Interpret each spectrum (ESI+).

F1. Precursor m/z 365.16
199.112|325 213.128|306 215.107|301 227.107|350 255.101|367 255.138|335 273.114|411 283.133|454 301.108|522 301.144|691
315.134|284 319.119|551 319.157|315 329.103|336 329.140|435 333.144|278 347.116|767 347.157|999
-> Not annotated. Elutes at 4.0 min.

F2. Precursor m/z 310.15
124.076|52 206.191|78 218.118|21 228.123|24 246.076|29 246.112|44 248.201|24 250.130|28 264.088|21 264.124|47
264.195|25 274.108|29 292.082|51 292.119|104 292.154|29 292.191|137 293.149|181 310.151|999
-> No confident match or formula. Elutes at 4.0 min.

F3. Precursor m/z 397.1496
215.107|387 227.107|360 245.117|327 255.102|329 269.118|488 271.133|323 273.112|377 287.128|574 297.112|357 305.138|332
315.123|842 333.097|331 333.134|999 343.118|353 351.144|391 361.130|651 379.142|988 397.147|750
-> Unknown. Elutes at 4.0 min.

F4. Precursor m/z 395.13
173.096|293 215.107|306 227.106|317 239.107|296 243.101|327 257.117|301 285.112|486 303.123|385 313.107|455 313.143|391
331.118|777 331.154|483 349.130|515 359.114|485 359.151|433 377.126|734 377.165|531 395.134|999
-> Probably not a sample metabolite as such: calcium adduct ion, CaC17H27N2O4S+. Elutes at 4.1 min.

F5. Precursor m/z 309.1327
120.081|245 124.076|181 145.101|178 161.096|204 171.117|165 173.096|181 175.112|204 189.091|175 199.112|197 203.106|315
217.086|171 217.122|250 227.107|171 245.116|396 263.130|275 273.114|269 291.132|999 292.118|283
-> Low-mass fragments fit 171.117 C13H15+, 124.076 C7H10NO+, 120.081 C8H10N+. Often a marker: 120.081 (phenylalanine immonium); isomers are possible. Elutes at 4.1 min.

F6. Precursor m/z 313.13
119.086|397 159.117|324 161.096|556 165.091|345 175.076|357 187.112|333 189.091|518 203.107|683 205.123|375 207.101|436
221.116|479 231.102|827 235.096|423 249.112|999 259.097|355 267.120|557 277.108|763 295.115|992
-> Low-mass fragments fit 159.117 C12H15+, 119.086 C9H11+. Elutes at 4.1 min.

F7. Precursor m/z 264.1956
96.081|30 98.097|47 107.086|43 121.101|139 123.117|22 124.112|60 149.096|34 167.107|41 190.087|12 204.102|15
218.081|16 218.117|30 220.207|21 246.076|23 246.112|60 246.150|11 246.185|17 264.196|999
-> Low-mass fragments fit 149.096 C10H13O+, 124.112 C8H14N+, 123.117 C9H15+, 121.101 C9H13+, 107.086 C8H11+, 98.097 C6H12N+, 96.081 C6H10N+. Elutes at 4.0 min.

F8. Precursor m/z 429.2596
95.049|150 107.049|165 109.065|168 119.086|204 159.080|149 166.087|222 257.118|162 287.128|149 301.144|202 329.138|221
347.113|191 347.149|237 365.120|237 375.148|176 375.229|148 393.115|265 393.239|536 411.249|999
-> Low-mass fragments fit 166.087 C9H12NO2+, 119.086 C9H11+, 109.065 C7H9O+, 107.049 C7H7O+, 95.049 C6H7O+. Elutes at 4.1 min.

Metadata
Source given for the study: environmental samples
Mass spectrometer: Q Exactive
Preparation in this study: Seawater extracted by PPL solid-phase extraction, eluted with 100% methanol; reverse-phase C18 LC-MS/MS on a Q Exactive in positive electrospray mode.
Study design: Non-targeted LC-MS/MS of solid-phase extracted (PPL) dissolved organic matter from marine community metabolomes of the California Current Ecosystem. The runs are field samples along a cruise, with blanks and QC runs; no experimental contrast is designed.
Run details: material: seawater dissolved organic matter; method: C18 reverse phase, positive ESI, Q Exactive; latitude and longitude as deposited: 34.85 N, 121.46 W; extract: PPL solid-phase extraction, methanol elution
Study: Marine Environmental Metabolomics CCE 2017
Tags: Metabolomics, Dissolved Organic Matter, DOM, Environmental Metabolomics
